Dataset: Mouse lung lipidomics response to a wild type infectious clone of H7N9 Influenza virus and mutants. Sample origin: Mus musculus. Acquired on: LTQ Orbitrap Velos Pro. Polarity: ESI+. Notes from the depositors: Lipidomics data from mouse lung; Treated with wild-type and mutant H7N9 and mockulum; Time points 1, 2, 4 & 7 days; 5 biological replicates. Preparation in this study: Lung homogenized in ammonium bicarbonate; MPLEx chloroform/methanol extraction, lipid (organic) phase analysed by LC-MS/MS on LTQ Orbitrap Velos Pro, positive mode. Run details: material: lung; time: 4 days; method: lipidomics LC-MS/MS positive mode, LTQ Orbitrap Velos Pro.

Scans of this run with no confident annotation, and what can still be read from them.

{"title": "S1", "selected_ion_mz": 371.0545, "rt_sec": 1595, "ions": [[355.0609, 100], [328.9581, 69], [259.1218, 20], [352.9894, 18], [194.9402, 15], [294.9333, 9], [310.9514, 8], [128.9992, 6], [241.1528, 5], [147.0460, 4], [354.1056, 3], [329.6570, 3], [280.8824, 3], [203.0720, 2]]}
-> Likely metal adduct ion. This scan alone may not settle the call.

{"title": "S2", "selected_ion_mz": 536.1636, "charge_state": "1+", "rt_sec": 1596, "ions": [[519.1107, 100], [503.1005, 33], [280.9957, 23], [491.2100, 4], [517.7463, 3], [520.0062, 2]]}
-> Likely siloxane background ion. This scan alone may not settle the call.

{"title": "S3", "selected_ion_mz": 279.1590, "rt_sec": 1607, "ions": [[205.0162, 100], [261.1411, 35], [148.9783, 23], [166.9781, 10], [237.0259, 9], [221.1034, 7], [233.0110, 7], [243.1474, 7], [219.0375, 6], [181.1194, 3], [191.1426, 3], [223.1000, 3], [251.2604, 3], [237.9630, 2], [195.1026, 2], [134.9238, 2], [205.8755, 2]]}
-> Ion formula C16H23O4+; adduct and structure open. This scan alone may not settle the call. Some main peaks are unassigned, so the spectrum may be mixed.

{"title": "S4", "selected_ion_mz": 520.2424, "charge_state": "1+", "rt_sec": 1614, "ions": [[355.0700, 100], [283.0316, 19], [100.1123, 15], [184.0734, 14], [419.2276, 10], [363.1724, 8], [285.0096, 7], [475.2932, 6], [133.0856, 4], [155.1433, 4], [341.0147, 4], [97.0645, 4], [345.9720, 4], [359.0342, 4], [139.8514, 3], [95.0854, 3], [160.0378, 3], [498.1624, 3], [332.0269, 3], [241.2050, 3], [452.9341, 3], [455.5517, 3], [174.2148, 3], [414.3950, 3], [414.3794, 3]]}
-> Likely siloxane background ion.

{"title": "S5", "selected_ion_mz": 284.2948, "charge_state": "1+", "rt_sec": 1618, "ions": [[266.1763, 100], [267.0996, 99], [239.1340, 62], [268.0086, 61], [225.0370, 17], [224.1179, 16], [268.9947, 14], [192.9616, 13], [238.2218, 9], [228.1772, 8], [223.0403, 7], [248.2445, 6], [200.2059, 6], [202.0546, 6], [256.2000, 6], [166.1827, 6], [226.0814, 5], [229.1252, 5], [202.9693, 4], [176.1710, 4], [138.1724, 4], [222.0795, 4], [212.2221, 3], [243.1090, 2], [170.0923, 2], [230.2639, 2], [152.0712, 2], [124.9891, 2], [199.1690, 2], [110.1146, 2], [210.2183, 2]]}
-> Ion formula probably C18H38NO+. Some main peaks are unassigned, so the spectrum may be mixed.

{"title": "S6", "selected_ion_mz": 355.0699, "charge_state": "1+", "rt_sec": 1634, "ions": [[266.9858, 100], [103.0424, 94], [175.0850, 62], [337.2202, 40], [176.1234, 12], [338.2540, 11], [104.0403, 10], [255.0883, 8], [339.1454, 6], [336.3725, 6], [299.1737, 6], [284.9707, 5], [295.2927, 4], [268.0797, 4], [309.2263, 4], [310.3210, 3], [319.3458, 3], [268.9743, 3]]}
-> Likely siloxane background ion. This scan alone may not settle the call.

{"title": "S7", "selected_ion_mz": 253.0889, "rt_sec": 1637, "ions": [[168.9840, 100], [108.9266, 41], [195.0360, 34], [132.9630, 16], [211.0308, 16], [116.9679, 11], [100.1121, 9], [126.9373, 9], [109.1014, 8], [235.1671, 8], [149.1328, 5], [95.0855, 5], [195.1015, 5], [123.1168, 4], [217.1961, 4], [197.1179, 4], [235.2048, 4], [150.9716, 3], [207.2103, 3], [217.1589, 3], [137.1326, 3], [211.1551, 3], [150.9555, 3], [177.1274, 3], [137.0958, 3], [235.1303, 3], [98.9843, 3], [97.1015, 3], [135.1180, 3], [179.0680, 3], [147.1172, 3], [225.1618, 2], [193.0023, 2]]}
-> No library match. No formula scored well. Fragments with one fitting formula: 149.1328 C11H17+, 109.1014 C8H13+.

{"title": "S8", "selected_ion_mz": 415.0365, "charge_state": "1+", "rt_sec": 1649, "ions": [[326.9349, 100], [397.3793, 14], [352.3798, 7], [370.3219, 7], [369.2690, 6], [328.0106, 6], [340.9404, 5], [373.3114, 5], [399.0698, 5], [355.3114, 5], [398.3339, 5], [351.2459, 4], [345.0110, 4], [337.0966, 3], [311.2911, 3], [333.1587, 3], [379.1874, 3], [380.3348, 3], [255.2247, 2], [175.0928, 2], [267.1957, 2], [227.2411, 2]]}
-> Likely inorganic or metal-containing ion. This scan alone may not settle the call.

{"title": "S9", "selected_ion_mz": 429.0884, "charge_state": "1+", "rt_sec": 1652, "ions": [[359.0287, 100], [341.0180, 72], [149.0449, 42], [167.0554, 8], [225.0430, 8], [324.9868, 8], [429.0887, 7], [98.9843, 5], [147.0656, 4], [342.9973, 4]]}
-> Likely siloxane background ion.

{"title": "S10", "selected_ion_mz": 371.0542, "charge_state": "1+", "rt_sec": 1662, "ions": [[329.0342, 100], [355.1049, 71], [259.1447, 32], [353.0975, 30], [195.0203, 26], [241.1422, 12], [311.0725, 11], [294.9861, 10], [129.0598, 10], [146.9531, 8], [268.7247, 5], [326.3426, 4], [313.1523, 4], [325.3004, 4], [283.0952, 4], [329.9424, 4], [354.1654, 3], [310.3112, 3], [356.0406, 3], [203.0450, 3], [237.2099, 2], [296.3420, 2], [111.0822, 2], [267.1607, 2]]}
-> Likely metal adduct ion. This scan alone may not settle the call.

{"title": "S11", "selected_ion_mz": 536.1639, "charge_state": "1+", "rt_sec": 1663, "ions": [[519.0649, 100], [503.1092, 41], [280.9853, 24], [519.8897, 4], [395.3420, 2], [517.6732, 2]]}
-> Likely siloxane background ion. This scan alone may not settle the call.

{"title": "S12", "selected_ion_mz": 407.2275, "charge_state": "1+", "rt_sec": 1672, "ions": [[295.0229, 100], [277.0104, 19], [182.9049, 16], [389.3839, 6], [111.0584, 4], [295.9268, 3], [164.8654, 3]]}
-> Ion formula C20H39O4S2+; adduct and structure open. This scan alone may not settle the call. Some main peaks are unassigned, so the spectrum may be mixed.

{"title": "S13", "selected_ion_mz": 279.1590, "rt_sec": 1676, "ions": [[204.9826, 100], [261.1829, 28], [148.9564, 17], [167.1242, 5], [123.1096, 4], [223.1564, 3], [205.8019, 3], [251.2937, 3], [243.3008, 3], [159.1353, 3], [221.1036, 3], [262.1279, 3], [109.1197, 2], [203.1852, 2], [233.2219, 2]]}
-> Ion formula C16H23O4+; adduct and structure open. This scan alone may not settle the call. Some main peaks are unassigned, so the spectrum may be mixed.

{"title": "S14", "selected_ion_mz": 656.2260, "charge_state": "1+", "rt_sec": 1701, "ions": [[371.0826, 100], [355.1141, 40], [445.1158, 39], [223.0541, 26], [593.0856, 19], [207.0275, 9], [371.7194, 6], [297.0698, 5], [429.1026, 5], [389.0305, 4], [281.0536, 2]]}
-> Likely siloxane background ion. This scan alone may not settle the call.

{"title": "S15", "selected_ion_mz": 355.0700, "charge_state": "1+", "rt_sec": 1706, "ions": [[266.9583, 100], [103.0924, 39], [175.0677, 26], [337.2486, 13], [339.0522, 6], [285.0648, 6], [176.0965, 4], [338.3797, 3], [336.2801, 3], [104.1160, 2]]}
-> Likely siloxane background ion. This scan alone may not settle the call.

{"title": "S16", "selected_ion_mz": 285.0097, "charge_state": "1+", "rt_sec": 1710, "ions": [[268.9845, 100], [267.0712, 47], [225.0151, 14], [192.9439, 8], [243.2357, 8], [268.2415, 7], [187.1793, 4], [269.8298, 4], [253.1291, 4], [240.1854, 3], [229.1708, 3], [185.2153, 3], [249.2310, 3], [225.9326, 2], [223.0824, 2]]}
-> Likely inorganic or metal-containing ion. This scan alone may not settle the call.
